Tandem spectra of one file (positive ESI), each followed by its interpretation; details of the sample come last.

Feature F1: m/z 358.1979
70.0656,33% = C4H8N+; 72.0812,6% = C4H10N+; 85.0287,4% = C4H5O2+; 86.0967,58% = C5H12N+; 87.1001,3%; 105.0337,26% = C7H5O+; 114.0551,4%; 116.0708,100% = C5H10NO2+; 117.0742,6%; 120.0811,6% = C8H10N+; 132.1020,3%; 135.1170,3%; 145.0285,7% = C9H5O2+; 163.0756,79% = C10H11O2+; 167.0818,13% = C8H11N2O2+; 177.0549,18% = C10H9O3+; 178.0503,19% = C9H8NO3+; 178.0576,3%; 179.1067,4% = C11H15O2+; 197.1174,14% = C11H17O3+; 217.1341,6% = C13H17N2O+; 226.1183,3%; 229.1552,15% = C11H21N2O3+; 243.1141,3%; 243.1344,12% = C11H19N2O4+; 245.1286,3%; 263.1388,3%; 316.1273,3%
Call: Tentatively Ile-Glu-Pro, CCC(C)C(N)C(=O)NC(CCC(=O)O)C(=O)N1CCCC1C(=O)O or a related isomer (C16H27N3O6, [M+H]+). RT = 135 s

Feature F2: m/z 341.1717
70.0656,8% = C4H8N+; 72.0813,4%; 84.0810,3%; 85.0286,4%; 86.0967,6% = C5H12N+; 91.0547,2%; 102.0551,3%; 105.0337,68% = C7H5O+; 105.0703,2%; 107.0860,2%; 108.0446,8% = C6H6NO+; 116.0709,7% = C5H10NO2+; 120.0448,3%; 126.0552,14% = C6H8NO2+; 127.0393,4%; 138.0552,4%; 152.0710,2%; 163.0757,100% = C10H11O2+; 166.0502,9% = C8H8NO3+; 178.0579,2%; 192.0666,3%; 193.8858,3%; 238.1554,4%; 243.1127,4%; 251.1394,4%; 280.1310,2%; 297.1449,12% = C14H21N2O5+ (C2H4O lost); 341.1727,19% = C16H25N2O6+ (precursor)
Call: Best ion formula, uncertain: C16H25N2O6+. RT = 127 s

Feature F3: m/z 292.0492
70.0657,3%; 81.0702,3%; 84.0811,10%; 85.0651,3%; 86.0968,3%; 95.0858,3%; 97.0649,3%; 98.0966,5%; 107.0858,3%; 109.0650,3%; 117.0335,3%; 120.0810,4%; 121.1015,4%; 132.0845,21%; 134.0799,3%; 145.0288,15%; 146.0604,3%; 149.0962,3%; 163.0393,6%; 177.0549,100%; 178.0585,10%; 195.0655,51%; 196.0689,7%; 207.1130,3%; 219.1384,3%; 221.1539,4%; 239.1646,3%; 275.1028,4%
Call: Best ion formula, uncertain: C10H14NO7S+. Some main peaks are unassigned, so the spectrum may be mixed. RT = 128 s

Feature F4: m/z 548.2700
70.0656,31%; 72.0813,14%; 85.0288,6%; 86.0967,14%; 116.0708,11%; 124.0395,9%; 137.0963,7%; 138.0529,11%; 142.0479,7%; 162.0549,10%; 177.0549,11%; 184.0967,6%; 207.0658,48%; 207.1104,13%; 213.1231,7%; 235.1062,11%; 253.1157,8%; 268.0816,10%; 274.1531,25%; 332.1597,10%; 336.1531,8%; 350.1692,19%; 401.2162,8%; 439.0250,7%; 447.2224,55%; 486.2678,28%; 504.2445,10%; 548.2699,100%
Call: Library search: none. No formula scored well. Low-mass fragments fit 137.0963 C9H13O+, 124.0395 C6H6NO2+, 116.0708 C5H10NO2+, 86.0967 C5H12N+, 85.0288 C4H5O2+, 72.0813 C4H10N+, 70.0656 C4H8N+. RT = 130 s

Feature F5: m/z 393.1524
72.0811,3%; 106.0653,3%; 116.0709,7% = C5H10NO2+; 120.0809,3%; 136.0760,3%; 149.0236,7% = C8H5O3+; 150.0270,3%; 177.0547,4% = C10H9O3+; 204.0883,7% = C9H10N5O+; 213.1124,3%; 216.0884,100% = C10H10N5O+; 217.0920,10%; 230.1042,8% = C11H12N5O+; 240.0883,27% = C12H10N5O+; 241.0920,2%; 246.0987,4%; 258.0995,4% = C12H12N5O2+; 268.0833,6% = C13H10N5O2+; 272.1146,5% = C13H14N5O2+; 276.0904,2%; 300.1095,78% = C14H14N5O3+ (C2H7NO3 lost); 301.1132,12%; 315.1206,3%; 333.1307,3%; 343.1156,3%; 361.1256,6% = C15H17N6O5+ (CH4O lost); 375.1415,4%; 393.1522,18% = C16H21N6O6+ (precursor)
Call: Tentatively COC(=O)NC(C(=O)OC)C(O)Cc1c(C)nc2n(C)c3nc[nH]c3c(=O)n12 (C16H20N6O6, [M+H]+). RT = 134 s.
Ranked candidates for C16H20N6O6 [M+H]+: COC(=O)NC(C(=O)OC)C(O)Cc1c(C)nc2n(C)c3nc[nH]c3c(=O)n12: 0.66 | COC(=O)NC(CC(O)c1c(C)nc2n(C)c3nc[nH]c3c(=O)n12)C(=O)OC (in silico): 0.03 | not listed: 0.31

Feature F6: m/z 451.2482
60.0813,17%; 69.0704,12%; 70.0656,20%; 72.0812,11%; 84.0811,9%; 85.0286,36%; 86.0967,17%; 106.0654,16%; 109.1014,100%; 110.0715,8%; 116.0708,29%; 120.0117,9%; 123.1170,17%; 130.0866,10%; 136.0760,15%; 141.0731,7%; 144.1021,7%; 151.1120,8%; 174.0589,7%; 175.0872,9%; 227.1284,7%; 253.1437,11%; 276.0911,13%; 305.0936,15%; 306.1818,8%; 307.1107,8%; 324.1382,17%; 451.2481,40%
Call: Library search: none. No formula scored well. Low-mass fragments fit 151.1120 C10H15O+, 144.1021 C7H14NO2+, 136.0760 C8H10NO+, 130.0866 C6H12NO2+, 123.1170 C9H15+, 116.0708 C5H10NO2+, 110.0715 C5H8N3+, 109.1014 C8H13+, 106.0654 C7H8N+, 86.0967 C5H12N+, 85.0286 C4H5O2+, 84.0811 C5H10N+, 72.0812 C4H10N+, 70.0656 C4H8N+, 69.0704 C5H9+, 60.0813 C3H10N+. RT = 126 s

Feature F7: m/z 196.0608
58.0656,5%; 83.9301,4%; 84.0447,49% = C4H6NO+; 86.0967,54%; 89.0601,6%; 93.0701,4%; 95.0493,7% = C6H7O+; 95.0857,5%; 97.0650,4%; 109.0653,4% = C7H9O+ (C2HNO3 lost); 113.0598,6% = C6H9O2+ (C3HNO2 lost); 122.0602,5% = C7H8NO+ (C2H2O3 lost); 125.9643,7%; 126.9721,5%; 129.0660,7%; 131.9511,9%; 133.1015,6%; 137.0963,9%; 139.0759,5%; 141.0663,6%; 149.9618,7%; 150.0553,84% = C8H8NO2+ (CH2O2 lost); 150.0912,5%; 151.0585,8%; 172.9780,10%; 178.0501,100% = C9H8NO3+ (H2O lost); 179.0535,12%; 179.1067,4%
Call: Ion C9H10NO4+, likely [M+H]+ of C9H9NO4; structure open. RT = 134 s

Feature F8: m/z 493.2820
70.0655,27% = C4H8N+; 84.0810,52% = C5H10N+; 98.0966,100% = C6H12N+; 100.0758,72% = C5H10NO+; 110.0966,13% = C7H12N+; 112.1122,42% = C7H14N+; 113.0710,7% = C5H9N2O+; 116.0707,7% = C5H10NO2+; 119.0493,20% = C8H7O+; 120.0571,14% = C8H8O+•; 129.1388,26% = C7H17N2+; 147.0443,7% = C9H7O2+; 155.1181,86% = C8H15N2O+; 156.1213,7%; 169.1338,30% = C9H17N2O+; 171.1493,8% = C9H19N2O+; 213.1236,36% = C10H17N2O3+; 214.1916,33% = C11H24N3O+; 229.2026,23% = C11H25N4O+; 251.0706,79% = C16H11O3+; 252.0739,14%; 253.0866,7% = C16H13O3+; 265.0862,58% = C17H13O3+; 266.0898,11%; 291.0657,7% = C18H11O4+; 322.1443,18% = C20H20NO3+; 348.1235,19% = C21H18NO4+; 493.2815,73% = C28H37N4O4+ (precursor)
Call: Tentatively O=C1C2c3cc(ccc3OC2c2ccc(O)cc2)C2CC(O)=NCCCN1CCCCNCCCN2 or a related isomer (C28H36N4O4, [M+H]+). RT = 137 s.
Ranked candidates for C28H36N4O4 [M+H]+: O=C1C2c3cc(ccc3OC2c2ccc(O)cc2)C2CC(O)=NCCCN1CCCCNCCCN2: 0.37 | O=C1CC2NCCCNCCCCN(CCCN1)C(=O)C=Cc1ccc(O)c(c1)Oc1ccc2cc1: 0.06 | O=C1CC2NCCCCNCCCN(CCCN1)C(=O)C1c3cc2ccc3OC1c1ccc(O)cc1: 0.04 | O=C1CC2NCCCNCCCCN(CCCN1)C(=O)C1c3c(cccc32)OC1c1ccc(O)cc1: 0.04 | not listed: 0.49

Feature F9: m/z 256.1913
69.0702,2% = C5H9+; 71.0496,1% = C4H7O+; 82.0654,1% = C5H8N+; 84.0812,2% = C5H10N+; 84.9599,2%; 87.0441,1% = C4H7O2+; 89.0598,3%; 98.0601,4% = C5H8NO+; 104.1071,2% = C5H14NO+; 105.0337,3% = C7H5O+; 111.9665,1%; 123.0805,2% = C8H11O+; 133.0860,2%; 144.0659,10% = C6H10NO3+; 149.0599,6%; 163.0759,3%; 166.8868,1%; 169.1438,1%; 177.1026,2%; 192.1215,1%; 219.1129,2%; 220.1699,5% = C14H22NO+ (2 H2O lost); 223.0954,1%; 237.1239,2%; 238.1803,10% = C14H24NO2+ (H2O lost); 241.1076,2%; 250.9340,2%; 256.1911,100% = C14H26NO3+ (precursor)
Call: Best ion formula, uncertain: C14H26NO3+. RT = 125 s

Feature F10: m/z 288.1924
69.0703,4%; 70.0292,13% = C3H4NO+; 70.0656,3%; 72.0812,3%; 84.0447,7% = C4H6NO+; 85.0287,3%; 86.0967,100% = C5H12N+; 87.1001,3%; 88.0396,20% = C3H6NO2+; 107.0855,2%; 116.0708,4% = C5H10NO2+; 129.0662,2%; 130.0501,11% = C5H8NO3+; 130.0654,41% = C9H8N+; 131.0687,5%; 132.1022,42% = C6H14NO2+; 155.1182,5% = C8H15N2O+; 158.0451,11% = C6H8NO4+; 167.1066,3%; 183.1132,3%; 197.1289,16% = C10H17N2O2+ (C3H9NO2 lost); 201.1237,11% = C9H17N2O3+ (C4H9NO lost); 225.1236,7% = C11H17N2O3+ (C2H9NO lost); 235.1333,3%; 243.1345,13% = C11H19N2O4+ (C2H7N lost); 244.1380,2%; 247.1293,8%; 271.1299,2%
Call: Ion C13H26N3O4+, likely [M+H]+ of C13H25N3O4; structure open. A better scan would help confirm this. RT = 126 s

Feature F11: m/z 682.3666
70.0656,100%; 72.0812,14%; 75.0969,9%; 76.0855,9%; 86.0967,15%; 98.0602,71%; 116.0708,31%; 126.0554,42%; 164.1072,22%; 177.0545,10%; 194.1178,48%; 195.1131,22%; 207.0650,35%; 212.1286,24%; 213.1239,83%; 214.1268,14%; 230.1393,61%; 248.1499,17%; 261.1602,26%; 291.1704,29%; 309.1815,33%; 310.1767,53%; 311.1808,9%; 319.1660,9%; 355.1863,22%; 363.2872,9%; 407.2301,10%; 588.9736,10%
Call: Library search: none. No formula scored well. Low-mass fragments fit 164.1072 C10H14NO+, 126.0554 C6H8NO2+, 116.0708 C5H10NO2+, 98.0602 C5H8NO+, 86.0967 C5H12N+, 72.0812 C4H10N+, 70.0656 C4H8N+. RT = 133 s

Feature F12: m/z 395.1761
70.0656,6% = C4H8N+; 86.0967,2%; 106.0653,100% = C7H8N+; 107.0686,7%; 109.0286,2%; 114.0011,6% = C4H4NOS+; 114.0375,3%; 116.0707,4%; 126.0552,4% = C6H8NO2+; 146.0603,10% = C9H8NO+; 160.0430,22% = C6H10NO2S+; 164.0531,3%; 168.0661,7% = C8H10NO3+; 173.0713,3%; 174.0548,22% = C10H8NO2+; 177.1024,5% = C10H13N2O+; 191.0829,5% = C10H11N2O2+; 192.0479,15% = C10H10NOS+; 219.0769,5% = C11H11N2O3+; 234.0768,3%; 237.0072,3%; 251.0230,3%; 255.0184,4%; 269.0340,7% = C9H9N4O4S+; 307.1289,8%; 324.1383,3%; 350.1177,16% = C16H20N3O4S+ (C2H7N lost); 351.1204,3%
Call: Ion C18H27N4O4S+, likely [M+H]+ of C18H26N4O4S; structure open. RT = 128 s.
Ranked candidates for C18H26N4O4S [M+H]+: CCNC(=O)C(NC(=O)C(N)c1ccccc1)C1NC(C(=O)O)C(C)(C)S1 (in silico): 0.17 | not listed: 0.83

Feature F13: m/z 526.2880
70.0656,76% = C4H8N+; 71.0689,3%; 72.0812,27% = C4H10N+; 73.0846,1%; 98.0602,5% = C5H8NO+; 116.0708,2%; 120.0656,1%; 126.0552,7% = C6H8NO2+; 167.0819,1%; 167.1181,2%; 169.1339,2%; 195.1131,4% = C10H15N2O2+; 197.1286,2%; 199.1081,2%; 213.1236,5% = C10H17N2O3+; 217.1187,54% = C9H17N2O4+; 218.1223,5%; 296.1611,3%; 310.1768,2%; 314.1715,100% = C14H24N3O5+; 315.1750,17%; 316.1757,1%; 413.2410,1%
Call: Best ion formula, uncertain: C24H40N5O8+. RT = 130 s

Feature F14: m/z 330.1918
60.0813,12% = C3H10N+; 70.0656,6% = C4H8N+; 72.0812,1%; 79.0546,1%; 81.0702,2%; 85.0287,39% = C4H5O2+; 86.0321,2%; 86.0966,2%; 95.0857,6% = C7H11+; 105.0338,6% = C7H5O+; 105.0701,7% = C8H9+; 110.0716,2%; 116.0708,1%; 123.0807,33% = C8H11O+; 124.0841,3%; 133.0650,3%; 136.0760,5% = C8H10NO+; 137.0793,1%; 144.1022,4%; 149.0600,100% = C9H9O2+; 151.0757,36% = C9H11O2+; 152.0789,5%; 154.0865,2%; 169.0862,6% = C9H13O3+; 170.0895,1%; 225.0661,2%; 253.1076,6% = C13H17O5+ (C3H11NO lost); 330.1918,45% = C16H28NO6+ (precursor)
Call: A weak lead: CAR 9:2;O2, C16H27NO6, [M+H]+. RT = 135 s

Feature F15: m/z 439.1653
70.0656,13% = C4H8N+; 86.0966,19% = C5H12N+; 91.0544,10% = C7H7+; 106.0653,56% = C7H8N+; 120.0810,96% = C8H10N+; 128.0531,20% = C6H10NS+; 132.1022,9% = C6H14NO2+; 171.0807,10% = C12H11O+; 174.0587,64% = C7H12NO2S+; 177.1026,36% = C10H13N2O+; 178.0865,10% = C10H12NO2+; 191.0851,24%; 198.0915,22%; 204.1023,10% = C12H14NO2+; 204.1135,8% = C11H14N3O+; 210.1127,23% = C11H16NO3+; 212.1284,9% = C11H18NO3+; 228.1022,10%; 230.1184,13% = C14H16NO2+; 246.1129,13% = C14H16NO3+; 264.1239,21% = C14H18NO4+; 279.1710,23% = C15H23N2O3+; 311.1766,14%; 324.1381,20% = C15H22N3O3S+; 357.1814,100%; 387.1916,16%; 405.2028,32%; 421.1478,9%
Call: Ion C19H27N4O6S+, likely [M+H]+ of C19H26N4O6S; structure open. A better scan would help confirm this. RT = 131 s

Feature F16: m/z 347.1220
69.0702,2% = C5H9+; 70.0655,4% = C4H8N+; 72.0812,4% = C4H10N+; 84.0446,2% = C4H6NO+; 84.0809,6% = C5H10N+; 86.0967,9% = C5H12N+; 99.0441,2% = C5H7O2+; 101.0712,2% = C4H9N2O+; 120.0664,2% = C4H10NO3+; 125.0964,2% = C8H13O+; 129.1023,2% = C6H13N2O+; 130.0501,2% = C5H8NO3+; 130.0656,2% = C9H8N+; 132.1020,3% = C6H14NO2+; 142.0477,3% = C4H9NNaO3+; 149.0599,6% = C9H9O2+; 152.0711,2% = C8H10NO2+; 162.0549,2% = C9H8NO2+; 169.0967,2% = C8H13N2O2+; 177.0554,2% = C10H9O3+; 185.1073,6% = C12H13N2+; 187.1446,11%; 204.0317,3%; 215.1397,2%; 254.0810,4% = C15H12NO3+ (H8NNaO3 lost); 329.1117,2% = C15H18N2NaO5+ (H2O lost); 331.1295,4%; 347.1219,100% = C15H20N2NaO6+ (precursor)
Call: Composition C15H20N2NaO6+; not identified further. Another ion of the same compound would help confirm this. RT = 137 s

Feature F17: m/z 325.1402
53.0391,1%; 55.0183,1%; 57.0340,2%; 69.0340,11% = C4H5O+; 70.0656,2%; 71.0496,5% = C4H7O+; 81.0338,17% = C5H5O+; 82.0370,1%; 84.0808,1%; 99.0442,9% = C5H7O2+; 116.0708,5% = C5H10NO2+; 117.0548,3%; 120.0655,1%; 147.0918,2%; 173.0712,1%; 175.0868,6% = C10H11N2O+; 182.0498,29%; 191.0817,100% = C10H11N2O2+ from *n1c(=O)c(=O)[nH]c2cc(C)c(C)cc21; 192.0852,11%; 208.0291,28%; 233.0927,1%; 289.1183,2%; 307.1293,33% = C15H19N2O5+ (H2O lost); 308.1327,6%; 325.1402,22% = C15H21N2O6+ (precursor)
Call: [M+H]+ of C15H20N2O6, probably Quinoxalinedione + 2Methyl +, Cc1cc2[nH]c(=O)c(=O)n(CC(O)C(O)C(O)CO)c2cc1C. RT = 137 s.
Ranked candidates for C15H20N2O6 [M+H]+: Quinoxalinedione + 2Methyl +, Cc1cc2[nH]c(=O)c(=O)n(CC(O)C(O)C(O)CO)c2cc1C: 0.81 | not listed: 0.19

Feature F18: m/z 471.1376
70.0656,71% = C4H8N+; 72.0811,35% = C4H10N+; 84.0810,19% = C5H10N+; 85.0288,8% = C4H5O2+; 86.0968,27% = C5H12N+; 106.0654,100% = C7H8N+; 107.0686,11%; 110.0715,7% = C5H8N3+; 116.0708,14% = C5H10NO2+; 120.0811,7% = C8H10N+; 127.0391,7% = C6H7O3+; 130.0501,13% = C5H8NO3+; 146.0604,17% = C9H8NO+; 160.0429,13% = C6H10NO2S+; 162.0550,17% = C9H8NO2+; 166.0720,7%; 177.0548,8% = C10H9O3+; 191.0813,9% = C10H11N2O2+; 201.0667,6% = C11H9N2O2+; 203.1028,20% = C8H15N2O4+; 213.1234,41% = C10H17N2O3+; 223.9289,8%; 227.1035,8% = C10H15N2O4+; 229.1297,21% = C9H17N4O3+; 261.1700,7%; 387.2026,9%; 411.6967,7%; 467.3227,7%
Call: Ion C19H27N4O6S2+, likely [M+H]+ of C19H26N4O6S2; structure open. A better scan would help confirm this. RT = 137 s.
Ranked candidates for C19H26N4O6S2 [M+H]+: CC1(C)SC(C(NC(=O)C(N)c2ccccc2)C(=O)NC(CS)C(=O)O)NC1C(=O)O (in silico): 0.15 | not listed: 0.85

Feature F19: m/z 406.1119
70.0655,19% = C4H8N+; 81.0702,5% = C6H9+; 84.0810,10% = C5H10N+; 86.0966,28% = C5H12N+; 107.0855,5% = C8H11+; 110.0714,13%; 116.0708,8% = C5H10NO2+; 123.1167,6% = C9H15+; 129.1025,15%; 133.1014,12% = C10H13+; 138.0553,5% = C7H8NO2+; 145.0285,11% = C9H5O2+; 167.0704,5% = C9H11O3+; 177.0550,21% = C10H9O3+; 188.0708,5% = C11H10NO2+; 191.1433,5% = C13H19O+; 193.1221,5% = C12H17O2+; 199.0366,26% = C10H8NaO3+; 204.0861,6% = C8H14NO5+; 209.1168,5% = C12H17O3+; 212.0555,15% = C9H10NO5+; 214.0475,12% = C10H9NNaO3+; 227.1279,5% = C12H19O4+; 244.0585,44% = C11H11NNaO4+; 245.0623,6%; 271.2031,8%; 323.1973,22%; 406.1114,100% = C17H21NNaO9+ (precursor)
Call: Ion C17H21NNaO9+, likely [M+Na]+ of C17H21NO9; structure open. Another ion of the same compound would help confirm this. RT = 138 s

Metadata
Organism: Mus musculus
Mass spectrometer: Q Exactive
Sample: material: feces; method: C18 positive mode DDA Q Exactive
Data set: Maternal Infant Mouse Antibiotics
Tags: antibiotics, milk
MassIVE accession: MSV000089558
